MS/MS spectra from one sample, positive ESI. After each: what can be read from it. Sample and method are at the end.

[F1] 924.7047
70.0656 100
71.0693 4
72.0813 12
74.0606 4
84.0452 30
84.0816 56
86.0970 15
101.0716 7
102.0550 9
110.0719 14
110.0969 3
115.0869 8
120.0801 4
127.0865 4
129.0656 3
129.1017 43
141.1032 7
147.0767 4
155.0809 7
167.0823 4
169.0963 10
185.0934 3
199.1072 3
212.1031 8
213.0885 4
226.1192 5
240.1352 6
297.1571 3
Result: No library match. No confident formula. Fragments with one fitting formula: 115.0869 C5H11N2O+, 102.0550 C4H8NO2+, 101.0716 C4H9N2O+, 86.0970 C5H12N+, 84.0816 C5H10N+, 84.0452 C4H6NO+, 72.0813 C4H10N+, 70.0656 C4H8N+. Often a marker: 84.0816 (lysine or pipecolate immonium), 84.0452 (glutamate or glutamine fragment), 70.0656 (proline immonium); isomers are possible.

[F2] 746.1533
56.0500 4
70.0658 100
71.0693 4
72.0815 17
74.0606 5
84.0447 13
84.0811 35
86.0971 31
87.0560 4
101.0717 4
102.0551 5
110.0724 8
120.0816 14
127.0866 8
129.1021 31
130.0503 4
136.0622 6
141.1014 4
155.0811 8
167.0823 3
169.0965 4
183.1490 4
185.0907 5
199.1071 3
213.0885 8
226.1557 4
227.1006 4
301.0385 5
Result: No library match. No confident formula. Fragments with one fitting formula: 102.0551 C4H8NO2+, 86.0971 C5H12N+, 84.0811 C5H10N+, 84.0447 C4H6NO+, 72.0815 C4H10N+, 70.0658 C4H8N+. Often a marker: 86.0971 (leucine or isoleucine immonium), 84.0811 (lysine or pipecolate immonium), 70.0658 (proline immonium); isomers are possible.

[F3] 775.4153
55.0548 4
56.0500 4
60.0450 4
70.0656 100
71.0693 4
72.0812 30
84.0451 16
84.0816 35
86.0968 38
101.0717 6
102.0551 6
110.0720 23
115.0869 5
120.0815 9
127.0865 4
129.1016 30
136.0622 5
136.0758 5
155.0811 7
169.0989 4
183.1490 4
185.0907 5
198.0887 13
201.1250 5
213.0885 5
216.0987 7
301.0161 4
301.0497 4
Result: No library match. No confident formula. Fragments with one fitting formula: 102.0551 C4H8NO2+, 101.0717 C4H9N2O+, 86.0968 C5H12N+, 84.0816 C5H10N+, 84.0451 C4H6NO+, 72.0812 C4H10N+, 70.0656 C4H8N+. Often a marker: 86.0968 (leucine or isoleucine immonium), 84.0816 (lysine or pipecolate immonium), 84.0451 (glutamate or glutamine fragment); isomers are possible.

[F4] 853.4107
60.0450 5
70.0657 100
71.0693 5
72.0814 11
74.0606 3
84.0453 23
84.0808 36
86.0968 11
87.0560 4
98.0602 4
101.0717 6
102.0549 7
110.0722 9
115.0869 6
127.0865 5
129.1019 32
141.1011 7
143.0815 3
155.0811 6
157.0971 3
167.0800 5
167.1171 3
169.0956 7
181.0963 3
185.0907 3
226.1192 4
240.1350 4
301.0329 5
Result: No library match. No confident formula. Fragments with one fitting formula: 115.0869 C5H11N2O+, 102.0549 C4H8NO2+, 101.0717 C4H9N2O+, 86.0968 C5H12N+, 84.0808 C5H10N+, 84.0453 C4H6NO+, 72.0814 C4H10N+, 70.0657 C4H8N+. Often a marker: 84.0808 (lysine or pipecolate immonium), 84.0453 (glutamate or glutamine fragment), 70.0657 (proline immonium); isomers are possible.

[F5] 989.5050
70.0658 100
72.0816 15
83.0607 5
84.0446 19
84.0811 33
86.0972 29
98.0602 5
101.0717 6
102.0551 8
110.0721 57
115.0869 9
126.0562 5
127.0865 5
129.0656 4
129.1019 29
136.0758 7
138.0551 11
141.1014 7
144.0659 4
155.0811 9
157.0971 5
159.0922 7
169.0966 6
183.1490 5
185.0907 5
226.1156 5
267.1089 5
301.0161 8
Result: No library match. No confident formula. Fragments with one fitting formula: 159.0922 C10H11N2+, 138.0551 C7H8NO2+, 136.0758 C8H10NO+, 115.0869 C5H11N2O+, 102.0551 C4H8NO2+, 101.0717 C4H9N2O+, 86.0972 C5H12N+, 84.0811 C5H10N+, 84.0446 C4H6NO+, 83.0607 C4H7N2+, 72.0816 C4H10N+, 70.0658 C4H8N+. Often a marker: 86.0972 (leucine or isoleucine immonium), 84.0811 (lysine or pipecolate immonium), 84.0446 (glutamate or glutamine fragment); isomers are possible.

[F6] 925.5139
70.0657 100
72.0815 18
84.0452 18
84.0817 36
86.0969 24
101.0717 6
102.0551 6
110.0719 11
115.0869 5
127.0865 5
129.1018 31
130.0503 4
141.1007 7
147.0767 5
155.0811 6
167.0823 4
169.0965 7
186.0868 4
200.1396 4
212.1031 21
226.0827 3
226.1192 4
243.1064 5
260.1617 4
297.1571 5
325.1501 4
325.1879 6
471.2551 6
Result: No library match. No confident formula. Fragments with one fitting formula: 147.0767 C5H11N2O3+, 115.0869 C5H11N2O+, 102.0551 C4H8NO2+, 101.0717 C4H9N2O+, 86.0969 C5H12N+, 84.0452 C4H6NO+, 72.0815 C4H10N+, 70.0657 C4H8N+. Often a marker: 86.0969 (leucine or isoleucine immonium), 84.0452 (glutamate or glutamine fragment), 70.0657 (proline immonium); isomers are possible.

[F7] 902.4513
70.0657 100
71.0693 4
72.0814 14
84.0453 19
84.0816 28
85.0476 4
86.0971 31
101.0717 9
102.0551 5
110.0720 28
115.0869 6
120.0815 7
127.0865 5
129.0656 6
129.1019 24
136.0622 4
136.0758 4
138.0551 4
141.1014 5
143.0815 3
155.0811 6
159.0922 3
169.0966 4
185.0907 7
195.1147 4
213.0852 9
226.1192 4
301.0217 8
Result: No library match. No confident formula. Fragments with one fitting formula: 129.0656 C5H9N2O2+, 115.0869 C5H11N2O+, 102.0551 C4H8NO2+, 101.0717 C4H9N2O+, 86.0971 C5H12N+, 84.0816 C5H10N+, 84.0453 C4H6NO+, 72.0814 C4H10N+, 70.0657 C4H8N+. Often a marker: 86.0971 (leucine or isoleucine immonium), 84.0816 (lysine or pipecolate immonium), 84.0453 (glutamate or glutamine fragment); isomers are possible.

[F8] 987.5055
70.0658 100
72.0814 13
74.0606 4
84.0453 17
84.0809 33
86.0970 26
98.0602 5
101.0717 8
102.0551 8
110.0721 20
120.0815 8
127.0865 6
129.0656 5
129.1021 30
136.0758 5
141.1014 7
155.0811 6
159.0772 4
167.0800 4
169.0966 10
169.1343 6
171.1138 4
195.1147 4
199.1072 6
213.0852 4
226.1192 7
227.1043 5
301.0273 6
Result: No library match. No confident formula. Fragments with one fitting formula: 169.1343 C9H17N2O+, 136.0758 C8H10NO+, 102.0551 C4H8NO2+, 101.0717 C4H9N2O+, 86.0970 C5H12N+, 84.0809 C5H10N+, 72.0814 C4H10N+, 70.0658 C4H8N+. Often a marker: 86.0970 (leucine or isoleucine immonium), 84.0809 (lysine or pipecolate immonium), 70.0658 (proline immonium); isomers are possible.

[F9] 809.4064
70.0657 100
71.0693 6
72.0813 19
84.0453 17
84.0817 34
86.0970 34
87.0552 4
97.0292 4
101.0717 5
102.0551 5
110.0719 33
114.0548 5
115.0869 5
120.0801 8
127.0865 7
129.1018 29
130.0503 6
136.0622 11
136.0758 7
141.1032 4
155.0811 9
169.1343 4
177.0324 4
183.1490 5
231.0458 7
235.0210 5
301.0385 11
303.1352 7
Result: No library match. No confident formula. Fragments with one fitting formula: 136.0758 C8H10NO+, 130.0503 C5H8NO3+, 115.0869 C5H11N2O+, 114.0548 C5H8NO2+, 86.0970 C5H12N+, 72.0813 C4H10N+, 70.0657 C4H8N+. Often a marker: 86.0970 (leucine or isoleucine immonium), 70.0657 (proline immonium); isomers are possible.

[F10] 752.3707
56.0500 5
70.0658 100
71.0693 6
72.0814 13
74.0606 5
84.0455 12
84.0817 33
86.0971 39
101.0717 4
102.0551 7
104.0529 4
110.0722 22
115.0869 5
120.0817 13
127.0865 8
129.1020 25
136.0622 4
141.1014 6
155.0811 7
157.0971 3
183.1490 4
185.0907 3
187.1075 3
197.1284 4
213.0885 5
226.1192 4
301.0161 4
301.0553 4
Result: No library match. No confident formula. Fragments with one fitting formula: 115.0869 C5H11N2O+, 102.0551 C4H8NO2+, 86.0971 C5H12N+, 74.0606 C3H8NO+, 72.0814 C4H10N+, 70.0658 C4H8N+. Often a marker: 86.0971 (leucine or isoleucine immonium), 70.0658 (proline immonium); isomers are possible.

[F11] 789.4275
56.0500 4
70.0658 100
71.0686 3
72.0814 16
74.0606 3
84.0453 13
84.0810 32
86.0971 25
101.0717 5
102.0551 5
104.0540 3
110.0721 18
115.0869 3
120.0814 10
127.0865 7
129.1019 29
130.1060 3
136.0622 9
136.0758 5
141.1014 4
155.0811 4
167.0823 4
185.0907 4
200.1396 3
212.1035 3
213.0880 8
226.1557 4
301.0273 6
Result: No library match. No confident formula. Fragments with one fitting formula: 136.0758 C8H10NO+, 102.0551 C4H8NO2+, 101.0717 C4H9N2O+, 86.0971 C5H12N+, 84.0810 C5H10N+, 72.0814 C4H10N+, 70.0658 C4H8N+. Often a marker: 86.0971 (leucine or isoleucine immonium), 84.0810 (lysine or pipecolate immonium), 70.0658 (proline immonium); isomers are possible.

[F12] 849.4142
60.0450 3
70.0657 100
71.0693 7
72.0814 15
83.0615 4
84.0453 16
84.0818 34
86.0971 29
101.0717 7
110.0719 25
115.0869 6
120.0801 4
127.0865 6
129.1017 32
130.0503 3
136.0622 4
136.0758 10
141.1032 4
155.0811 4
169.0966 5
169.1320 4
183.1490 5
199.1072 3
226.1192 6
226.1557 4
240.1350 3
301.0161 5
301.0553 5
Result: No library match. No confident formula. Fragments with one fitting formula: 136.0758 C8H10NO+, 115.0869 C5H11N2O+, 101.0717 C4H9N2O+, 86.0971 C5H12N+, 72.0814 C4H10N+, 70.0657 C4H8N+. Often a marker: 86.0971 (leucine or isoleucine immonium), 70.0657 (proline immonium); isomers are possible.

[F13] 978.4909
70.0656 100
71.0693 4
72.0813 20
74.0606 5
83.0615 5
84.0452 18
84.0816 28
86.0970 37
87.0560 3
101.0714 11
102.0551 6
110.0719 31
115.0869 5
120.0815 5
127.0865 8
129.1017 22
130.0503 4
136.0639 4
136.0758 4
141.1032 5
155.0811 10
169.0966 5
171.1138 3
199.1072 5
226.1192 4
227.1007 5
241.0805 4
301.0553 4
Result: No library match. No confident formula. Fragments with one fitting formula: 115.0869 C5H11N2O+, 102.0551 C4H8NO2+, 101.0714 C4H9N2O+, 86.0970 C5H12N+, 84.0816 C5H10N+, 84.0452 C4H6NO+, 74.0606 C3H8NO+, 72.0813 C4H10N+, 70.0656 C4H8N+. Often a marker: 86.0970 (leucine or isoleucine immonium), 84.0816 (lysine or pipecolate immonium), 84.0452 (glutamate or glutamine fragment); isomers are possible.

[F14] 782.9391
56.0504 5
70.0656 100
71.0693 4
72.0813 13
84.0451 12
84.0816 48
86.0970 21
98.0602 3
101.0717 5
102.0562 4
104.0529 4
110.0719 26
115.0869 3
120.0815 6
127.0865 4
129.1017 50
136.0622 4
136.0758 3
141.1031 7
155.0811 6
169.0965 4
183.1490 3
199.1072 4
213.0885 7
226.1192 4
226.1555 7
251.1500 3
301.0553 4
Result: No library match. No confident formula. Fragments with one fitting formula: 86.0970 C5H12N+, 84.0816 C5H10N+, 84.0451 C4H6NO+, 72.0813 C4H10N+, 70.0656 C4H8N+. Often a marker: 86.0970 (leucine or isoleucine immonium), 84.0816 (lysine or pipecolate immonium), 70.0656 (proline immonium); isomers are possible.

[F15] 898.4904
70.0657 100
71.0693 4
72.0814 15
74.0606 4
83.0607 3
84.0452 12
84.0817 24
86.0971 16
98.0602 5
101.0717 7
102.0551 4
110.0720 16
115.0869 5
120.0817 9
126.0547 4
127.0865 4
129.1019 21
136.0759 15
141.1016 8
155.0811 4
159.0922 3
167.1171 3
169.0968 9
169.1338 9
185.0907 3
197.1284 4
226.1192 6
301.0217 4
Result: Ion formula probably C45H68N7O12+.
Annotated peaks: 70.0657: C4H8N+; 72.0814: C4H10N+; 74.0606: C3H8NO+; 84.0452: C4H6NO+; 84.0817: C5H10N+; 86.0971: C5H12N+; 98.0602: C5H8NO+; 101.0717: C4H9N2O+; 110.0720: C5H8N3+; 115.0869: C5H11N2O+; 126.0547: C6H8NO2+; 136.0759: C8H10NO+; 169.0968: C8H13N2O2+; 169.1338: C9H17N2O+; 197.1284: C10H17N2O2+; 226.1192: C10H16N3O3+

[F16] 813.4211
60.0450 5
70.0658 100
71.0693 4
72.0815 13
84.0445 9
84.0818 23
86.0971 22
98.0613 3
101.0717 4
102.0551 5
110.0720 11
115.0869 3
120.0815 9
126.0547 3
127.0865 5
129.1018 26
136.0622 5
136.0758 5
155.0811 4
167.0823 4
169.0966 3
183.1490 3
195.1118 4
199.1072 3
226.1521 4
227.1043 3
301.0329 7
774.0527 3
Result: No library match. No confident formula. Fragments with one fitting formula: 86.0971 C5H12N+, 84.0445 C4H6NO+, 72.0815 C4H10N+, 70.0658 C4H8N+. Often a marker: 86.0971 (leucine or isoleucine immonium), 70.0658 (proline immonium); isomers are possible.

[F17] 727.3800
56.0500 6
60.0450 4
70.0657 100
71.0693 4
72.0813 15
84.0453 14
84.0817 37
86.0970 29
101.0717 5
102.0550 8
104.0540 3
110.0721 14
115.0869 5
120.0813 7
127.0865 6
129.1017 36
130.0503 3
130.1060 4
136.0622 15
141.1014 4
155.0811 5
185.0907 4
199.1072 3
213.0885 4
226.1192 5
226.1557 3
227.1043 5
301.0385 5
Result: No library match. No confident formula. Fragments with one fitting formula: 115.0869 C5H11N2O+, 102.0550 C4H8NO2+, 86.0970 C5H12N+, 72.0813 C4H10N+, 70.0657 C4H8N+, 56.0500 C3H6N+. Often a marker: 86.0970 (leucine or isoleucine immonium), 70.0657 (proline immonium); isomers are possible.

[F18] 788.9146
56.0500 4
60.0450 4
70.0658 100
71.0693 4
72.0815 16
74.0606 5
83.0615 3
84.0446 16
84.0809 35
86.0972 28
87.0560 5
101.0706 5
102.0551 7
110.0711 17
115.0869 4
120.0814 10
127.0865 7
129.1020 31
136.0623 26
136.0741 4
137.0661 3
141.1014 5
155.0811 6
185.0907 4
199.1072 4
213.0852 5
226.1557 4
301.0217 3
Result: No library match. No confident formula. Fragments with one fitting formula: 110.0711 C5H8N3+, 102.0551 C4H8NO2+, 101.0706 C4H9N2O+, 87.0560 C3H7N2O+, 86.0972 C5H12N+, 84.0809 C5H10N+, 84.0446 C4H6NO+, 72.0815 C4H10N+, 70.0658 C4H8N+. Often a marker: 110.0711 (histidine immonium), 86.0972 (leucine or isoleucine immonium), 84.0809 (lysine or pipecolate immonium); isomers are possible.

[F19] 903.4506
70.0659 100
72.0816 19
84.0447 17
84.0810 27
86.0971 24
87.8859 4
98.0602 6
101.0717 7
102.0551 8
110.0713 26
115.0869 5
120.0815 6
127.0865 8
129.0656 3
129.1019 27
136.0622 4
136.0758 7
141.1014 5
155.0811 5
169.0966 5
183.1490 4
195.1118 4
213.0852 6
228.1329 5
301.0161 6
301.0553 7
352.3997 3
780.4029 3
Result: Ion formula probably C45H64N6NaO12+. This ion alone may not settle the call.
Annotated peaks: 70.0659: C4H8N+; 72.0816: C4H10N+; 84.0447: C4H6NO+; 84.0810: C5H10N+; 86.0971: C5H12N+; 98.0602: C5H8NO+; 101.0717: C4H9N2O+; 102.0551: C4H8NO2+; 110.0713: C5H8N3+; 115.0869: C5H11N2O+; 136.0758: C8H10NO+; 155.0811: C7H11N2O2+; 169.0966: C8H13N2O2+

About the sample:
Source given for the study: Rattus norvegicus
Mass spectrometer: Thermo Q Exactive HF-X Orbitrap
Method: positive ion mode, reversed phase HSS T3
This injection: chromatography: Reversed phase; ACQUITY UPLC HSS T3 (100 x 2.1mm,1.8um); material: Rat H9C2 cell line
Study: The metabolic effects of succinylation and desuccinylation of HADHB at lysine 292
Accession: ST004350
